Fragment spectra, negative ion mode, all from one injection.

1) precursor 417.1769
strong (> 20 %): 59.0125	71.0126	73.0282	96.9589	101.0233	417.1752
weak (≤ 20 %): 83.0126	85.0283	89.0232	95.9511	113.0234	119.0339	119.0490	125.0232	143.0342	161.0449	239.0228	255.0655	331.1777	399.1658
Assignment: Ranked ion formulas (unconfirmed): C20H25N4O6- (score 0.09, explains 86%). Energy setting: 27.5.

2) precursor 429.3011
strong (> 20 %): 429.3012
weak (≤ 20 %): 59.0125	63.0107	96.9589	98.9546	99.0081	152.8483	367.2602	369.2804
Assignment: Tentative composition C27H41O4-. Energy setting: 27.5.

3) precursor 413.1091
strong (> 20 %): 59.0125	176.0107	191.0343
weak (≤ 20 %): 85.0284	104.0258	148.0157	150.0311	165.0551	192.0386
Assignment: Ranked ion formulas (unconfirmed): C20H18FN4O3S- (score 0.87, explains 91%). Top candidate: [M-H]- of C20H19FN4O3S. Assuming C20H18FN4O3S-: assigned ions: 191.0343 C11H8FS-, 165.0551 C9H9O3-, 150.0311 C6H4N3O2-. Energy setting: 27.5.

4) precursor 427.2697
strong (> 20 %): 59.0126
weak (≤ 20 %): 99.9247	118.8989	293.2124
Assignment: Tentative composition C23H39O7-. Energy setting: 27.5.

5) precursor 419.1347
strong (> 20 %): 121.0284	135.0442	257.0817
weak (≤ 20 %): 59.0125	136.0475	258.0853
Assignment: Ranked ion formulas (unconfirmed): C23H20FN4OS- (score 0.51, explains 89%); C20H21F2N4O2S- (score 0.48, explains 93%). Top candidate: [M-H]- of C23H21FN4OS. Energy setting: 27.5.

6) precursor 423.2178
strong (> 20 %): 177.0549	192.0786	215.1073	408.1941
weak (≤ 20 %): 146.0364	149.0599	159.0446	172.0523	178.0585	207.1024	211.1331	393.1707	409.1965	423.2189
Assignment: Tentative composition C26H31O5-. Energy setting: 27.5.

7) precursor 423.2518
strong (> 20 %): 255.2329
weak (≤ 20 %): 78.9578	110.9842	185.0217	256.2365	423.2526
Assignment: Tentatively CCCCCCCCCCCCCCCC(=O)OCC(O)COP(=O)(O)OC or a related isomer (C20H41O7P, [M-H]-). Likely class: Glycerophospholipids. Energy setting: 27.5.
Candidates for C20H41O7P [M-H]-, with the chance of each: CCCCCCCCCCCCCCCC(=O)OCC(O)COP(=O)(O)OC 56%; CCCCCCCCCCCCCCCC(=O)OC(CO)COP(=O)(O)OC (in silico) 4%; (2-methoxy-3-phosphonooxypropyl) hexadecanoate, CCCCCCCCCCCCCCCC(=O)OCC(COP(=O)(O)O)OC 4%; something else 36%
Fragment ions: 255.2329: C16H31O2- (C4H9O5P lost); 423.2526: precursor

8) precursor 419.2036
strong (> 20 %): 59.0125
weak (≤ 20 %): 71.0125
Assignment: Tentative composition C18H31N2O9-. Energy setting: 27.5.

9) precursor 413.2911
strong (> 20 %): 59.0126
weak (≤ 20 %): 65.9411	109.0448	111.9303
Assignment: C23H41O6-; most likely C23H42O6 as [M-H]-. No structure assigned. Energy setting: 27.5.

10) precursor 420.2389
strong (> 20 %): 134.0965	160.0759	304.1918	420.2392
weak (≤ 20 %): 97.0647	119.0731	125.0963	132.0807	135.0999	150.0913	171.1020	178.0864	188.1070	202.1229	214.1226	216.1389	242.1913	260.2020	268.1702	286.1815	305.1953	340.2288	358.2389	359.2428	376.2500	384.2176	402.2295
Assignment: Tentative composition C23H34NO6-. Energy setting: 27.5.
Fragment ions: 216.1389: C14H18NO-; 242.1913: C17H24N- (C6H10O6 lost); 260.2020: C17H26NO- (C6H8O5 lost); 268.1702: C18H22NO- (C5H12O5 lost); 286.1815: C18H24NO2- (C5H10O4 lost); 304.1918: C18H26NO3- (C5H8O3 lost); 340.2288: C22H30NO2- (CH4O4 lost); 358.2389: C22H32NO3- (CH2O3 lost); 376.2500: C22H34NO4- (CO2 lost); 402.2295: C23H32NO5- (H2O lost); 420.2392: precursor

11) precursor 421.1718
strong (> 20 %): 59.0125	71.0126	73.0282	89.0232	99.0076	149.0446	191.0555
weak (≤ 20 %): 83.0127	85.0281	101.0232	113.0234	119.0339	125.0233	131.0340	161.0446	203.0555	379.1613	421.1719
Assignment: Tentative composition C18H29O11-. This spectrum alone may not be enough to confirm it. Energy setting: 27.5.

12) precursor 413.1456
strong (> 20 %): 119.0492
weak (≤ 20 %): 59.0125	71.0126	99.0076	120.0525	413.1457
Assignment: C19H25O10-; most likely C19H26O10 as [M-H]-. No structure assigned. Energy setting: 27.5.

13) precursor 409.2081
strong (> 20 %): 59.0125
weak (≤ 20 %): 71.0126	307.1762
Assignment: Tentative composition C18H33O10-. This spectrum alone may not be enough to confirm it. Energy setting: 27.5.

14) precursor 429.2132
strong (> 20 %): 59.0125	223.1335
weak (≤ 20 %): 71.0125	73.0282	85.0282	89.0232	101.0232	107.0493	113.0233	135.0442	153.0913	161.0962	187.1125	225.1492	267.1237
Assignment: Tentative composition C21H33O9-. This spectrum alone may not be enough to confirm it. Energy setting: 27.5.

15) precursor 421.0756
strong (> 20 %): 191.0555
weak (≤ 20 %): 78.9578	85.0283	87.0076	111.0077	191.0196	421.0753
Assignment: Ranked ion formulas (unconfirmed): C21H11F2N4O4- (score 0.90, explains 84%). Top candidate: [M-H]- of C21H12F2N4O4. Energy setting: 27.5.

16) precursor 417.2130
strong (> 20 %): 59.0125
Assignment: Tentative composition C20H33O9-. Energy setting: 27.5.

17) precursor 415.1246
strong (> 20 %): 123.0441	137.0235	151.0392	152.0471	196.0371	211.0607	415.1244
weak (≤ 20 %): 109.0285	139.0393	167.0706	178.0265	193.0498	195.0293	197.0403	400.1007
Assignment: C18H23O11-; most likely C18H24O11 as [M-H]-. No structure assigned. Energy setting: 27.5.

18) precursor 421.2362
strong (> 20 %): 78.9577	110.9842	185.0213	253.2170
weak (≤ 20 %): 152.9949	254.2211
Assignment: Tentative composition C20H38O7P-. This spectrum alone may not be enough to confirm it. Energy setting: 27.5.

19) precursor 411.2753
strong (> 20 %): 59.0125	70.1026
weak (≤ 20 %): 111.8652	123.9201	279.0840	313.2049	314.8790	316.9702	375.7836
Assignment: Tentative composition C23H39O6-. Energy setting: 27.5.

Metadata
Organism listed for the study: Artocarpus heterophyllus
Instrument: Q Exactive
Study: Reference metabolome of Artocarpus heterophyllus, several tissues, redundant spectra removed
